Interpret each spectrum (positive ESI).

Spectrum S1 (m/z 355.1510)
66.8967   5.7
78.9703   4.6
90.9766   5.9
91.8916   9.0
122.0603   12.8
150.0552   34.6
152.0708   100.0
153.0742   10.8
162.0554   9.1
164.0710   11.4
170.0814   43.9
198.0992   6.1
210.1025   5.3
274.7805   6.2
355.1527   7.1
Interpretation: Ion C16H23N2O7+, likely [M+H]+ of C16H22N2O7; structure open. Retention time: 44 s.
Assigned peaks: 122.0603 C7H8NO+; 150.0552 C8H8NO2+; 152.0708 C8H10NO2+; 162.0554 C9H8NO2+ (C7H15NO5 lost); 164.0710 C9H10NO2+ (C7H13NO5 lost); 170.0814 C8H12NO3+ (C8H11NO4 lost); 355.1527 precursor

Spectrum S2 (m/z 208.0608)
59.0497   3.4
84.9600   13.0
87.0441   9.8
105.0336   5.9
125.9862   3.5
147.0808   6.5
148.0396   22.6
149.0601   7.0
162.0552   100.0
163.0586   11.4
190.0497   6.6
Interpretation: Ion C10H10NO4+, likely [M+H]+ of C10H9NO4; structure open. Retention time: 73 s.
Assigned peaks: 87.0441 C4H7O2+ (C6H3NO2 lost); 105.0336 C7H5O+ (C3H5NO3 lost); 148.0396 C8H6NO2+ (C2H4O2 lost); 149.0601 C9H9O2+ (CHNO2 lost); 162.0552 C9H8NO2+ (CH2O2 lost); 190.0497 C10H8NO3+ (H2O lost)

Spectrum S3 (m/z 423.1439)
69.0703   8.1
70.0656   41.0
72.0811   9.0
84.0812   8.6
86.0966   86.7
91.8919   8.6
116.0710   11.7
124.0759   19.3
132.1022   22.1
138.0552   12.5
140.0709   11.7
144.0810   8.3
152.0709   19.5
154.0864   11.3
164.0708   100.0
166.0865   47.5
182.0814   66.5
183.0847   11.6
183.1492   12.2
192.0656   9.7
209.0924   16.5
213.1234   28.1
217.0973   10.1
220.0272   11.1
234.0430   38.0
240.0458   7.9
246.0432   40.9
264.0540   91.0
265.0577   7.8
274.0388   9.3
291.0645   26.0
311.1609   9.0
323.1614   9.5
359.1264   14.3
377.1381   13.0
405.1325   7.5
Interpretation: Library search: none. Ranked ion formulas (unconfirmed): C16H27N2O9S+ (score 0.72, explains 97%). The first would be C16H26N2O9S as [M+H]+. If C16H27N2O9S+: fragment formulas: 405.1325 C16H25N2O8S+, 377.1381 C15H25N2O7S+, 323.1614 C16H23N2O5+, 311.1609 C15H23N2O5+, 291.0645 C10H15N2O6S+, 274.0388 C10H12NO6S+, 264.0540 C9H14NO6S+, 246.0432 C9H12NO5S+, 234.0430 C8H12NO5S+, 220.0272 C7H10NO5S+, 217.0973 C12H13N2O2+, 213.1234 C10H17N2O3+, 209.0924 C10H13N2O3+, 192.0656 C10H10NO3+, 183.1492 C10H19N2O+, 182.0814 C9H12NO3+, 166.0865 C9H12NO2+, 164.0708 C9H10NO2+, 154.0864 C8H12NO2+, 152.0709 C8H10NO2+, 144.0810 C10H10N+, 140.0709 C7H10NO2+, 138.0552 C7H8NO2+, 132.1022 C6H14NO2+, 124.0759 C7H10NO+, 116.0710 C5H10NO2+, 86.0966 C5H12N+, 84.0812 C5H10N+, 72.0811 C4H10N+, 70.0656 C4H8N+, 69.0703 C5H9+. Neutral losses: CH2O2 to 377.1381. Retention time: 109 s.

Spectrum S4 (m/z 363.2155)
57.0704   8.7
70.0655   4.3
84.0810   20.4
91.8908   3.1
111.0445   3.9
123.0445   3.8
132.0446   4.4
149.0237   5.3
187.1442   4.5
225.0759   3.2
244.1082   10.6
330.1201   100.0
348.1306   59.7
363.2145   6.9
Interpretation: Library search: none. No formula scored well. Low-mass fragments fit 84.0810 C5H10N+, 57.0704 C4H9+. Commonly read as 84.0810 (lysine or pipecolate immonium), though other structures fit. Retention time: 124 s.

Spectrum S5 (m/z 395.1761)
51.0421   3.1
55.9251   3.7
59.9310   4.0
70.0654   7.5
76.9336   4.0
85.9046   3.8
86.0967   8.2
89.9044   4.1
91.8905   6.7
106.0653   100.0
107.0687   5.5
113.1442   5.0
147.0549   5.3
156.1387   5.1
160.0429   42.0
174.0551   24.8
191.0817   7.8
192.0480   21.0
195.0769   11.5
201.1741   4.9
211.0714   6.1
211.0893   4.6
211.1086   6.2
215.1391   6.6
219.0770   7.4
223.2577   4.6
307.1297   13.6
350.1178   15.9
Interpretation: Ion C18H27N4O4S+, likely [M+H]+ of C18H26N4O4S; structure open. Retention time: 129 s.
Assigned peaks: 70.0654 C4H8N+; 86.0967 C5H12N+; 106.0653 C7H8N+; 147.0549 C8H7N2O+; 156.1387 C9H18NO+; 160.0429 C6H10NO2S+; 174.0551 C10H8NO2+; 191.0817 C10H11N2O2+; 192.0480 C10H10NOS+; 195.0769 C9H11N2O3+; 211.0714 C9H11N2O4+ (C9H16N2S lost); 211.1086 C10H15N2O3+ (C8H12N2OS lost); 215.1391 C10H19N2O3+ (C8H8N2OS lost); 219.0770 C11H11N2O3+ (C7H16N2OS lost); 350.1178 C16H20N3O4S+ (C2H7N lost)
Ranked candidates for C18H26N4O4S [M+H]+: 0.17 CCNC(=O)C(NC(=O)C(N)c1ccccc1)C1NC(C(=O)O)C(C)(C)S1 (in silico); 0.83 not listed

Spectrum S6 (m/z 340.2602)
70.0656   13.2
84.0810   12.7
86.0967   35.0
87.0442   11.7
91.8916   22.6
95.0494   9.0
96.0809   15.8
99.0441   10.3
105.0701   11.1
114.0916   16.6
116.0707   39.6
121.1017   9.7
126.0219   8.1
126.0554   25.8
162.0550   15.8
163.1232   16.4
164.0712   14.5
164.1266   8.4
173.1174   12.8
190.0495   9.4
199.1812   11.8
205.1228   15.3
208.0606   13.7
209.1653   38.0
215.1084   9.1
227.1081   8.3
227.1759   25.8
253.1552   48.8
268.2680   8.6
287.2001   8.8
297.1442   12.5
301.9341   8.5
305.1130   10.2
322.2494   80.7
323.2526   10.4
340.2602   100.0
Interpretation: Ion C18H34N3O3+, likely [M+H]+ of C18H33N3O3; structure open. Retention time: 134 s.
Assigned peaks: 70.0656 C4H8N+; 84.0810 C5H10N+; 86.0967 C5H12N+; 87.0442 C4H7O2+; 95.0494 C6H7O+; 96.0809 C6H10N+; 99.0441 C5H7O2+; 105.0701 C8H9+; 114.0916 C6H12NO+; 116.0707 C5H10NO2+; 121.1017 C9H13+; 126.0554 C6H8NO2+; 162.0550 C9H8NO2+ (C9H26N2O lost); 163.1232 C10H15N2+ (C8H19NO3 lost); 164.0712 C9H10NO2+ (C9H24N2O lost); 173.1174 C9H17O3+ (C9H17N3 lost); 199.1812 C11H23N2O+ (C7H11NO2 lost); 209.1653 C12H21N2O+ (C6H13NO2 lost); 227.1759 C12H23N2O2+ (C6H11NO lost); 253.1552 C13H21N2O3+ (C5H13N lost); 322.2494 C18H32N3O2+ (H2O lost); 340.2602 precursor

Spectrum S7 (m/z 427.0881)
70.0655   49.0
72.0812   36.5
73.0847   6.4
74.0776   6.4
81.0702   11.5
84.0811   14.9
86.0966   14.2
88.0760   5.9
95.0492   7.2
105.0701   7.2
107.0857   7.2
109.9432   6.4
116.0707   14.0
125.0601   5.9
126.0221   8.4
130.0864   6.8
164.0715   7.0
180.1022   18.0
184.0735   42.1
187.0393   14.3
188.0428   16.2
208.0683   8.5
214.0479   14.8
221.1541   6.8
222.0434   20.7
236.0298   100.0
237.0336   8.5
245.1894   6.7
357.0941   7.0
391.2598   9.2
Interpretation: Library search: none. No formula scored well. Low-mass fragments fit 130.0864 C6H12NO2+, 125.0601 C7H9O2+, 116.0707 C5H10NO2+, 107.0857 C8H11+, 105.0701 C8H9+, 95.0492 C6H7O+, 88.0760 C4H10NO+, 86.0966 C5H12N+, 84.0811 C5H10N+, 81.0702 C6H9+, 72.0812 C4H10N+, 70.0655 C4H8N+. Commonly read as 70.0655 (proline immonium), though other structures fit. Retention time: 141 s.

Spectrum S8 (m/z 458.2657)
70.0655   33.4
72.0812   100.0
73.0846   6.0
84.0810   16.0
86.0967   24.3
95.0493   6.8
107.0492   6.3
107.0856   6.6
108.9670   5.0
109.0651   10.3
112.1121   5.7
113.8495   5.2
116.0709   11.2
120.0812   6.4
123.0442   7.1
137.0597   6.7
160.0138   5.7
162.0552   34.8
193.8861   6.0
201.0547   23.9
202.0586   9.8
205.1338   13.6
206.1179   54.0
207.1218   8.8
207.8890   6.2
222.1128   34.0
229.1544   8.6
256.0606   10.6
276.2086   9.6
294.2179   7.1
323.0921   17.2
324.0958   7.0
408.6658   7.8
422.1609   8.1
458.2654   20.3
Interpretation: Ion C25H36N3O5+, likely [M+H]+ of C25H35N3O5; structure open. Likely class: Phenols. This scan alone may not settle the call. Retention time: 143 s.
Assigned peaks: 70.0655 C4H8N+; 72.0812 C4H10N+; 84.0810 C5H10N+; 86.0967 C5H12N+; 95.0493 C6H7O+; 107.0492 C7H7O+; 107.0856 C8H11+; 109.0651 C7H9O+; 112.1121 C7H14N+; 116.0709 C5H10NO2+; 120.0812 C8H10N+; 123.0442 C7H7O2+; 137.0597 C8H9O2+; 162.0552 C9H8NO2+; 201.0547 C12H9O3+; 205.1338 C12H17N2O+; 206.1179 C12H16NO2+; 222.1128 C12H16NO3+; 229.1544 C11H21N2O3+; 256.0606 C14H10NO4+; 294.2179 C16H28N3O2+ (C9H8O3 lost); 458.2654 precursor

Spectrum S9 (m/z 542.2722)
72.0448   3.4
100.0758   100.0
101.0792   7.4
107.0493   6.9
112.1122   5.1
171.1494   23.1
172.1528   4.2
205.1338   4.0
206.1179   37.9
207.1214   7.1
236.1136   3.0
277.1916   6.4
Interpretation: Ion formula C25H40N3O10+; adduct and structure open. Likely class: Carboxylic acids and derivatives. This scan alone may not settle the call. Retention time: 154 s.
Assigned peaks: 100.0758 C5H10NO+; 107.0493 C7H7O+; 112.1122 C7H14N+; 171.1494 C9H19N2O+; 206.1179 C12H16NO2+; 277.1916 C16H25N2O2+

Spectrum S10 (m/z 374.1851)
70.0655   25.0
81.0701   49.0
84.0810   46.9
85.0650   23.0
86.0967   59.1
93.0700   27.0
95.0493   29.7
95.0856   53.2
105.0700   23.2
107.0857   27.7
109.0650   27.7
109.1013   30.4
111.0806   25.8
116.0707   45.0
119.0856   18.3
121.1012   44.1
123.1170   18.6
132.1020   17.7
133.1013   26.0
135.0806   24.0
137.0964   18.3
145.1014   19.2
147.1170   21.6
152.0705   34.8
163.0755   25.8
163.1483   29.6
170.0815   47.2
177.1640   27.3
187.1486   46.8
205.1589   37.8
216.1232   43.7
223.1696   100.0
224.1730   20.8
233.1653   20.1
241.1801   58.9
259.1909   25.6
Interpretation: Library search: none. No formula scored well. Neutral losses: C2H8NO4P to 233.1653. Low-mass fragments fit 170.0815 C8H12NO3+, 163.1483 C12H19+, 152.0705 C8H10NO2+, 147.1170 C11H15+, 145.1014 C11H13+, 137.0964 C9H13O+, 135.0806 C9H11O+, 133.1013 C10H13+, 132.1020 C6H14NO2+, 123.1170 C9H15+, 121.1012 C9H13+, 119.0856 C9H11+, 116.0707 C5H10NO2+, 111.0806 C7H11O+, 109.1013 C8H13+, 109.0650 C7H9O+, 107.0857 C8H11+, 105.0700 C8H9+, 95.0856 C7H11+, 95.0493 C6H7O+, 93.0700 C7H9+, 86.0967 C5H12N+, 85.0650 C5H9O+, 84.0810 C5H10N+, 81.0701 C6H9+, 70.0655 C4H8N+. Commonly read as 86.0967 (leucine or isoleucine immonium), 84.0810 (lysine or pipecolate immonium), 70.0655 (proline immonium), though other structures fit. Retention time: 157 s.

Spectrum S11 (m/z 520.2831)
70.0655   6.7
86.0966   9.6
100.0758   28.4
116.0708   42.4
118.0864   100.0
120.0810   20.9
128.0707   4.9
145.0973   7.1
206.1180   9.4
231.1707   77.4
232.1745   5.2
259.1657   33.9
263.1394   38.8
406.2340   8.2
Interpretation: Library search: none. No formula scored well. Low-mass fragments fit 145.0973 C6H13N2O2+, 120.0810 C8H10N+, 118.0864 C5H12NO2+, 116.0708 C5H10NO2+, 100.0758 C5H10NO+, 86.0966 C5H12N+, 70.0655 C4H8N+. Commonly read as 120.0810 (phenylalanine immonium), though other structures fit. Retention time: 161 s.

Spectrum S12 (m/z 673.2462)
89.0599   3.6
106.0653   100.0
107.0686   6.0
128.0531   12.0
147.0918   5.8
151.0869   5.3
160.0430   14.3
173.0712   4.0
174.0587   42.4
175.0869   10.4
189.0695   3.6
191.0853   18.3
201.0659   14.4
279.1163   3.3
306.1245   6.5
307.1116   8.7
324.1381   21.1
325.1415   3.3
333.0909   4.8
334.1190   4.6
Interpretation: Tentatively CC1(C)SC(CNC(=O)C(NC(=O)C(NC(=O)C(N)c2ccccc2)C2NC(C(=O)O)C(C)(C)S2)c2ccccc2)NC1C(=O)O or a related isomer (C31H40N6O7S2, [M+H]+). Likely class: Carboxylic acids and derivatives. Retention time: 178 s.
Assigned peaks: 106.0653 C7H8N+; 128.0531 C6H10NS+; 147.0918 C9H11N2+; 151.0869 C8H11N2O+; 160.0430 C6H10NO2S+; 174.0587 C7H12NO2S+; 175.0869 C10H11N2O+
Ranked candidates for C31H40N6O7S2 [M+H]+: 0.41 CC1(C)SC(CNC(=O)C(NC(=O)C(NC(=O)C(N)c2ccccc2)C2NC(C(=O)O)C(C)(C)S2)c2ccccc2)NC1C(=O)O; 0.59 not listed

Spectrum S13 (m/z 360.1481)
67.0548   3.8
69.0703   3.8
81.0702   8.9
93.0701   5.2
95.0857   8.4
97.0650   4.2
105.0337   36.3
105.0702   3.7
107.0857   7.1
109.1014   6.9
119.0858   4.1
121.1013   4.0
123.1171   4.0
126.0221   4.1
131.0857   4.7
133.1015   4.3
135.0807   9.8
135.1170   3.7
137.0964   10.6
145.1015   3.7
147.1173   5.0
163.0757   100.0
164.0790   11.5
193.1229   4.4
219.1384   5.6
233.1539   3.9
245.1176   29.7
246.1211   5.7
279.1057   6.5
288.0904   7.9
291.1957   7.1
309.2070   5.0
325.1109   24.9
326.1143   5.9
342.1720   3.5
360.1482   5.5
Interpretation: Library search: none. Ranked ion formulas (unconfirmed): C16H26NO6S+ (score 0.57, explains 81%); C19H23ClN3O2+ (score 0.12, explains 77%). If C16H26NO6S+: fragment formulas: 325.1109 C16H21O5S+, 288.0904 C12H18NO5S+, 279.1057 C15H19O3S+, 245.1176 C15H17O3+, 219.1384 C14H19O2+, 193.1229 C12H17O2+, 163.0757 C10H11O2+, 147.1173 C11H15+, 137.0964 C9H13O+, 135.0807 C9H11O+, 133.1015 C10H13+, 131.0857 C10H11+, 126.0221 C2H8NO3S+, 119.0858 C9H11+, 109.1014 C8H13+, 107.0857 C8H11+, 105.0337 C7H5O+, 97.0650 C6H9O+, 95.0857 C7H11+, 93.0701 C7H9+, 81.0702 C6H9+. Neutral losses: H2O + NH3 to 325.1109. Retention time: 182 s.

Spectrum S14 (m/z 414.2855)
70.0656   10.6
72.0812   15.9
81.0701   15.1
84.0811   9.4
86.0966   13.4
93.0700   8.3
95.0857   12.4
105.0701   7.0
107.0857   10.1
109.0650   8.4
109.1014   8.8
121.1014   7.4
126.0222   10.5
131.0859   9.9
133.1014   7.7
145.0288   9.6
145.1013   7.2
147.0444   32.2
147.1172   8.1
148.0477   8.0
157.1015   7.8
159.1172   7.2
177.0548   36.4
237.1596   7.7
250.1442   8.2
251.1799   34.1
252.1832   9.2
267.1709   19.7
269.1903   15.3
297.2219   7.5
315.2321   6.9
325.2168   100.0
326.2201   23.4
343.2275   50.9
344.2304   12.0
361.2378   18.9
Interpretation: Ion C22H40NO6+, likely [M+NH4]+ of C22H36O6; structure open. Likely class: Steroids and steroid derivatives. Retention time: 182 s.
Assigned peaks: 81.0701 C6H9+; 93.0700 C7H9+; 95.0857 C7H11+; 105.0701 C8H9+; 107.0857 C8H11+; 109.0650 C7H9O+; 109.1014 C8H13+; 121.1014 C9H13+; 131.0859 C10H11+; 133.1014 C10H13+; 145.0288 C9H5O2+; 145.1013 C11H13+; 147.0444 C9H7O2+; 147.1172 C11H15+; 157.1015 C12H13+; 159.1172 C12H15+; 177.0548 C10H9O3+; 251.1799 C19H23+ (C3H17NO6 lost); 269.1903 C19H25O+ (C3H15NO5 lost); 297.2219 C21H29O+ (CH11NO5 lost); 315.2321 C21H31O2+ (CH9NO4 lost); 325.2168 C22H29O2+ (H11NO4 lost); 343.2275 C22H31O3+ (H9NO3 lost); 361.2378 C22H33O4+ (2 H2O + NH3 lost)

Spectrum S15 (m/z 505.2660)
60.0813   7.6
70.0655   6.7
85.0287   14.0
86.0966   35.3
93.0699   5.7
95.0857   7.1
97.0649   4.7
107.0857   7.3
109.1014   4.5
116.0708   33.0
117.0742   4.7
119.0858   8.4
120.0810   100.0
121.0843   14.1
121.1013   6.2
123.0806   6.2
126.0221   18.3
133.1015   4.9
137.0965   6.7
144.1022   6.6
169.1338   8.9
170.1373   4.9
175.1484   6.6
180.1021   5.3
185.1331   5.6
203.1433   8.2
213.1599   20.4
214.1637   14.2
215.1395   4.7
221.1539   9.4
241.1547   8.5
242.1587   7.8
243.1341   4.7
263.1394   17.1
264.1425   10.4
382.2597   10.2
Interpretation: Tentative composition C25H37N4O7+. This spectrum alone may not be enough to confirm it. Retention time: 187 s.
Assigned peaks: 60.0813 C3H10N+; 70.0655 C4H8N+; 85.0287 C4H5O2+; 86.0966 C5H12N+; 93.0699 C7H9+; 95.0857 C7H11+; 97.0649 C6H9O+; 107.0857 C8H11+; 109.1014 C8H13+; 116.0708 C5H10NO2+; 119.0858 C9H11+; 120.0810 C8H10N+; 121.1013 C9H13+; 123.0806 C8H11O+; 133.1015 C10H13+; 137.0965 C9H13O+; 144.1022 C7H14NO2+; 169.1338 C9H17N2O+; 175.1484 C13H19+; 180.1021 C10H14NO2+; 185.1331 C14H17+; 203.1433 C14H19O+; 213.1599 C11H21N2O2+; 215.1395 C10H19N2O3+; 221.1539 C14H21O2+; 241.1547 C12H21N2O3+; 243.1341 C11H19N2O4+; 263.1394 C14H19N2O3+

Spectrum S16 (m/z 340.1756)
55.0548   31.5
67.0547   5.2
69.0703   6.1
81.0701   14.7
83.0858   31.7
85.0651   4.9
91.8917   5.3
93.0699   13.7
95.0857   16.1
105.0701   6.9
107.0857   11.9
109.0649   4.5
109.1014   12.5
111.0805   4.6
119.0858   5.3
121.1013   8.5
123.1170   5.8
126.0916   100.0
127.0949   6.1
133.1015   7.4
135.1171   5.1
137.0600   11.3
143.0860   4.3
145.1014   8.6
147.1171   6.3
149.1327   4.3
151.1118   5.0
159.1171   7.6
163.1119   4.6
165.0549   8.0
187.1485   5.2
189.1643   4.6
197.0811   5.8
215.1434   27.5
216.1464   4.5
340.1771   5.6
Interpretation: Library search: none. No formula scored well. Low-mass fragments fit 159.1171 C12H15+, 151.1118 C10H15O+, 147.1171 C11H15+, 145.1014 C11H13+, 137.0600 C8H9O2+, 135.1171 C10H15+, 133.1015 C10H13+, 126.0916 C7H12NO+, 123.1170 C9H15+, 121.1013 C9H13+, 119.0858 C9H11+, 109.1014 C8H13+, 107.0857 C8H11+, 105.0701 C8H9+, 95.0857 C7H11+, 93.0699 C7H9+, 83.0858 C6H11+, 81.0701 C6H9+, 69.0703 C5H9+, 67.0547 C5H7+. Retention time: 195 s.

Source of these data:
Species: Mus musculus
Acquired on: Q Exactive
Material: feces
Method: C18 positive mode DDA Q Exactive
Project: Maternal Infant Mouse Antibiotics
Tags: antibiotics, milk
